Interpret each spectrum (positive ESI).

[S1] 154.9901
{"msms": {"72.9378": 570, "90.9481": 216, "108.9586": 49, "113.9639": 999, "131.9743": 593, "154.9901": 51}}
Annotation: Reads as inorganic or metal-containing ion. Observed at 6.7 min.

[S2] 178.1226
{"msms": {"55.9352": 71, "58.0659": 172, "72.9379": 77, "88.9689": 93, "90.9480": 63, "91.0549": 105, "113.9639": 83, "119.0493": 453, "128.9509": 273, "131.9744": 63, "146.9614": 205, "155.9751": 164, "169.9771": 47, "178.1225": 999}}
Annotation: The ion is C11H16NO+. Observed at 6.7 min.

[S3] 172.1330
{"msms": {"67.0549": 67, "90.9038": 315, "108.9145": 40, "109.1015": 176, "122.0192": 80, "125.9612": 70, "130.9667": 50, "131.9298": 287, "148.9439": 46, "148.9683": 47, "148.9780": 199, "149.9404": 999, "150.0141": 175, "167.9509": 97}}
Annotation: Ion formula probably C9H18NO2+. Some main peaks are unassigned, so the spectrum may be mixed. Observed at 6.8 min.

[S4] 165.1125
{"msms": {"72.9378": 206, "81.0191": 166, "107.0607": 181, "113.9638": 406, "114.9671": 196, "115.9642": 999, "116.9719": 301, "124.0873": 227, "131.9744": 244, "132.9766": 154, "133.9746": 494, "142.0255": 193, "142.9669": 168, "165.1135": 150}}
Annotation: Small ions: 124.0873 C6H10N3+, 107.0607 C6H7N2+. No formula scored well. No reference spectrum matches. Observed at 6.8 min.

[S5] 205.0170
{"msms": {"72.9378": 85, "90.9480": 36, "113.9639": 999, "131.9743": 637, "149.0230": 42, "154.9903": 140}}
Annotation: Reads as inorganic or metal-containing ion. Observed at 6.8 min.

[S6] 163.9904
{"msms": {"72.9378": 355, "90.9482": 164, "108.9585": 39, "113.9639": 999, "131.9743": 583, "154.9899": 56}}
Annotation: Reads as inorganic or metal-containing ion. Observed at 6.8 min.

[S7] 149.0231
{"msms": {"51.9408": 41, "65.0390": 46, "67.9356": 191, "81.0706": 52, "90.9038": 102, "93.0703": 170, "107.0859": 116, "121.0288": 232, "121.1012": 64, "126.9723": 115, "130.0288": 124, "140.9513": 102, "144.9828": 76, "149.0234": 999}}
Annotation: Ion formula probably C8H5O3+. Observed at 6.9 min.

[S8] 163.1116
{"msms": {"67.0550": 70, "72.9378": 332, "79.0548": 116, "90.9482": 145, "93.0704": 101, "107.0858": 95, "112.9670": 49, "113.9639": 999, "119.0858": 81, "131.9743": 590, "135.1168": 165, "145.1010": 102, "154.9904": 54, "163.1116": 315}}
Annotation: Ion formula probably C11H15O+. Some main peaks are unassigned, so the spectrum may be mixed. Observed at 6.9 min.

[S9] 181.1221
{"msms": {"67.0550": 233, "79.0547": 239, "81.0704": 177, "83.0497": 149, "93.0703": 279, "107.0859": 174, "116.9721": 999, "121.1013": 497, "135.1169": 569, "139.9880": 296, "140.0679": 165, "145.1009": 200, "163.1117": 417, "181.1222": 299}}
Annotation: The ion is C11H17O2+. Observed at 6.9 min.
Peaks: 67.0550 C5H7+; 79.0547 C6H7+; 81.0704 C6H9+; 83.0497 C5H7O+ (C6H10O lost); 93.0703 C7H9+ (C4H8O2 lost); 107.0859 C8H11+ (C3H6O2 lost); 121.1013 C9H13+ (C2H4O2 lost); 135.1169 C10H15+ (CH2O2 lost); 145.1009 C11H13+ (2 H2O lost); 163.1117 C11H15O+ (H2O lost); 181.1222 C11H17O2+ (precursor)

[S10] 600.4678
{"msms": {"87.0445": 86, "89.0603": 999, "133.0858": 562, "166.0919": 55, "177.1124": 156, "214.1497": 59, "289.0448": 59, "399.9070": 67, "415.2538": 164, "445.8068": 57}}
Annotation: Likely Polidocanol, CCCCCCCCCCCCOCCOCCOCCOCCOCCOCCOCCOCCOCCO or a close isomer (C30H62O10, [M+NH4]+). Class: Organooxygen compounds. Observed at 6.9 min.
Peaks: 87.0445 C4H7O2+; 89.0603 C4H9O2+; 133.0858 C6H13O3+; 177.1124 C8H17O4+; 415.2538 C18H39O10+
Ranked candidates for C30H62O10 [M+NH4]+: Polidocanol, CCCCCCCCCCCCOCCOCCOCCOCCOCCOCCOCCOCCOCCO, p=0.86; not listed, p=0.14

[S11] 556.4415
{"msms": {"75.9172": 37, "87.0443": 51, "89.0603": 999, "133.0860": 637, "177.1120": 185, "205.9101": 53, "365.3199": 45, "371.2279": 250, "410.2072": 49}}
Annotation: Likely Octaethylene glycol monododecyl ether, CCCCCCCCCCCCOCCOCCOCCOCCOCCOCCOCCOCCO or a close isomer (C28H58O9, [M+NH4]+). Class: Organooxygen compounds. Observed at 7.0 min.
Peaks: 87.0443 C4H7O2+; 89.0603 C4H9O2+; 133.0860 C6H13O3+; 177.1120 C8H17O4+; 371.2279 C16H35O9+
Ranked candidates for C28H58O9 [M+NH4]+: Octaethylene glycol monododecyl ether, CCCCCCCCCCCCOCCOCCOCCOCCOCCOCCOCCOCCO, p=0.74; not listed, p=0.26

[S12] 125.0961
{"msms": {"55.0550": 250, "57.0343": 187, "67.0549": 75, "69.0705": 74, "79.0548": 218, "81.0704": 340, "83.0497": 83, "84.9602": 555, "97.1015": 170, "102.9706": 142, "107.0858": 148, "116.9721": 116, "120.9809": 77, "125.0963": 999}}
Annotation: Ion C8H13O+, likely [M+H]+ of C8H12O; structure open. Observed at 7.0 min.
Peaks: 55.0550 C4H7+ (C4H6O lost); 57.0343 C3H5O+ (C5H8 lost); 67.0549 C5H7+ (C3H6O lost); 69.0705 C5H9+ (C3H4O lost); 79.0548 C6H7+ (C2H6O lost); 81.0704 C6H9+ (C2H4O lost); 83.0497 C5H7O+ (C3H6 lost); 97.1015 C7H13+ (CO lost); 107.0858 C8H11+ (H2O lost); 125.0963 C8H13O+ (precursor)

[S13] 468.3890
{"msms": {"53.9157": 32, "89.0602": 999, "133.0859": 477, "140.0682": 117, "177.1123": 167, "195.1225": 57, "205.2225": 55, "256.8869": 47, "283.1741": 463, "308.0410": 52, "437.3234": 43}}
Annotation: Ion C24H54NO7+, likely [M+NH4]+ of C24H50O7; structure open. Class: Organooxygen compounds. Observed at 7.0 min.
Peaks: 195.1225 C8H19O5+
Ranked candidates for C24H50O7 [M+NH4]+: Hexaethylene glycol monododecyl ether, CCCCCCCCCCCCOCCOCCOCCOCCOCCOCCO, p=0.38; CCCCCCCCCCC(C)OCCOCCOCCOCCOCCOCCO (in silico), p=0.05; not listed, p=0.57

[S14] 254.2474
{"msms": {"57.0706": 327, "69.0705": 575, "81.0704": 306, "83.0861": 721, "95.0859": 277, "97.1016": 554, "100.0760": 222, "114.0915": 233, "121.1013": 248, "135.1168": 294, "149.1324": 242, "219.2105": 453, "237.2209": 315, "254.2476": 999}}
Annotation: Ion C16H32NO+, likely [M+H]+ of C16H31NO; structure open. Class: Fatty Acyls. Observed at 7.0 min.
Peaks: 57.0706 C4H9+; 69.0705 C5H9+; 81.0704 C6H9+; 83.0861 C6H11+; 95.0859 C7H11+; 97.1016 C7H13+; 100.0760 C5H10NO+; 114.0915 C6H12NO+; 121.1013 C9H13+; 135.1168 C10H15+; 219.2105 C16H27+ (H2O + NH3 lost); 237.2209 C16H29O+ (NH3 lost); 254.2476 C16H32NO+ (precursor)

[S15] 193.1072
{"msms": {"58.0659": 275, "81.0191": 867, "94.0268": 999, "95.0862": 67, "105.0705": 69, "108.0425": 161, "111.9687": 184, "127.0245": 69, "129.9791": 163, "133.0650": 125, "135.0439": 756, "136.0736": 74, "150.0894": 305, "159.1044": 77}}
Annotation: No formula scored well. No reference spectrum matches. Observed at 7.0 min.

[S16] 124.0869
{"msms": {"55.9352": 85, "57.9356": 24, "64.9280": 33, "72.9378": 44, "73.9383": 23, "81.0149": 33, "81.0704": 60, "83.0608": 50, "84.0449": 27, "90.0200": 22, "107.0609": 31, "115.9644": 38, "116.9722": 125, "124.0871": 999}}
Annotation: The ion is C6H10N3+. Observed at 7.1 min.

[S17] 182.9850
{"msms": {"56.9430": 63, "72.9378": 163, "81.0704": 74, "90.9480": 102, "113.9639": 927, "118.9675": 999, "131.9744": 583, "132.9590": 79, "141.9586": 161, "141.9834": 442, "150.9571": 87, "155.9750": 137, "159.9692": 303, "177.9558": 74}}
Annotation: Reads as inorganic or metal-containing ion. Observed at 7.1 min.

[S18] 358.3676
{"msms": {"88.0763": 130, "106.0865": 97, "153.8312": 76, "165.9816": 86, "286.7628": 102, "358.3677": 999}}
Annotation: The ion is C22H48NO2+. Observed at 7.1 min.

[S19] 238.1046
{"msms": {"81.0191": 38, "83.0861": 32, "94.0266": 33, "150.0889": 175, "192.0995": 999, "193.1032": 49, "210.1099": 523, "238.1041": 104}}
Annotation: Ion formula probably C10H17NNaO4+. Observed at 7.1 min.
Peaks: 150.0889 C7H13NNaO+ (C3H4O3 lost); 192.0995 C9H15NNaO2+ (CH2O2 lost); 210.1099 C9H17NNaO3+ (CO lost); 238.1041 C10H17NNaO4+ (precursor)

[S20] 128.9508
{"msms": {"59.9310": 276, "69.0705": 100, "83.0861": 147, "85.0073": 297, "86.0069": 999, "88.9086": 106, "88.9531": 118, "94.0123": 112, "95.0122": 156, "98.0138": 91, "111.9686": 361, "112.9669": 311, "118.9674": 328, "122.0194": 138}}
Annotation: Reads as inorganic or metal-containing ion. This scan alone may not settle the call. Observed at 7.1 min.

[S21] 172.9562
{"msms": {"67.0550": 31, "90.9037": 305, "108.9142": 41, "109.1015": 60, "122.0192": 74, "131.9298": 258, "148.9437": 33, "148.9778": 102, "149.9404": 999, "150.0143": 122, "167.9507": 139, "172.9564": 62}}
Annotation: Reads as inorganic or metal-containing ion. Observed at 7.2 min.

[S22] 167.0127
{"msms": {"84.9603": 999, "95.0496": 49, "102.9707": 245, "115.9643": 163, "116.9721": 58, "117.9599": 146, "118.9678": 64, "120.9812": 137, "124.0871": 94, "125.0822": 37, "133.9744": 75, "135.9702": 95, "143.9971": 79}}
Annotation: Reads as inorganic or metal-containing ion. Observed at 7.2 min.

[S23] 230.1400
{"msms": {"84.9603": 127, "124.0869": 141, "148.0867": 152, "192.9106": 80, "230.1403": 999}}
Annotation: The ion is C12H16N5+. This scan alone may not settle the call. Observed at 7.3 min.
Peaks: 124.0869 C6H10N3+; 148.0867 C8H10N3+ (C4H6N2 lost); 230.1403 C12H16N5+ (precursor)

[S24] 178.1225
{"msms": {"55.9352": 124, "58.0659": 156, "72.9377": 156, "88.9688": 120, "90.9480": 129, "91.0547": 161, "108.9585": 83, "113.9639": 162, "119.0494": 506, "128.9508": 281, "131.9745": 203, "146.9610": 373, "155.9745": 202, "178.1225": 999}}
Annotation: The ion is C11H16NO+. Observed at 7.3 min.

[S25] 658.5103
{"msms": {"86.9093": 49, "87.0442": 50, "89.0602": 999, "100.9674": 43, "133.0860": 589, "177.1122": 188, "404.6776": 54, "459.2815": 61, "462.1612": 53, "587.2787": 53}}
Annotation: Ion C33H72NO11+, likely [M+NH4]+ of C33H68O11; structure open. Class: Organooxygen compounds. Observed at 7.3 min.
Peaks: 87.0442 C4H7O2+; 89.0602 C4H9O2+; 133.0860 C6H13O3+; 177.1122 C8H17O4+; 459.2815 C20H43O11+
Ranked candidates for C33H68O11 [M+NH4]+: C13-Alcohol-10-ethoxylate, CCCCCCCCCCCCCOCCOCCOCCOCCOCCOCCOCCOCCOCCOCCO, p=0.23; CCCCCCCCCCCC(C)OCCOCCOCCOCCOCCOCCOCCOCCOCCOCCO, p=0.20; CC(C)CCCCCCCCCCOCCOCCOCCOCCOCCOCCOCCOCCOCCOCCO, p=0.05; not listed, p=0.52

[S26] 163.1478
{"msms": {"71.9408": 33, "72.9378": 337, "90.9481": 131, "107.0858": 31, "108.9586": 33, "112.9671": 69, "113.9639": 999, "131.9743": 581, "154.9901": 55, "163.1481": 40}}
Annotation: The ion is C12H19+. This scan alone may not settle the call. Some main peaks are unassigned, so the spectrum may be mixed. Observed at 7.3 min.

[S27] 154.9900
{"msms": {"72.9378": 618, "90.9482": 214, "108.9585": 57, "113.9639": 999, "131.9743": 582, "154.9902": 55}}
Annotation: Reads as inorganic or metal-containing ion. Observed at 7.3 min.

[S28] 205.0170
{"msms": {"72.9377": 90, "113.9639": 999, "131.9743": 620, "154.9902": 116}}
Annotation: Reads as inorganic or metal-containing ion. Observed at 7.3 min.

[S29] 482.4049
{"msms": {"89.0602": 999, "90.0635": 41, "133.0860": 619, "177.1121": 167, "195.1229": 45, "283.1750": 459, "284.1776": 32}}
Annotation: Ion C25H56NO7+, likely [M+NH4]+ of C25H52O7; structure open. Class: Organooxygen compounds. Observed at 7.4 min.
Peaks: 195.1229 C8H19O5+; 283.1750 C12H27O7+
Ranked candidates for C25H52O7 [M+NH4]+: CCCCCCCCCCCCCOCCOCCOCCOCCOCCOCCO, p=0.27; CCCCCCCCCCCC(C)OCCOCCOCCOCCOCCOCCO (in silico), p=0.08; not listed, p=0.65

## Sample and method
Source: Rattus norvegicus
Acquired on: Q Exactive
This injection: material: blood plasma; time: time point 4; strain: Sprague Dawley; latitude and longitude as deposited: 42.06 N, 87.67 W; sleep: ad libitum; method: C18 reverse phase, positive mode, Q Exactive; treatment: control diet; extract: methanol-water methanol-water (4:1)
Study: ONR Primary - Stool and Plasma
MassIVE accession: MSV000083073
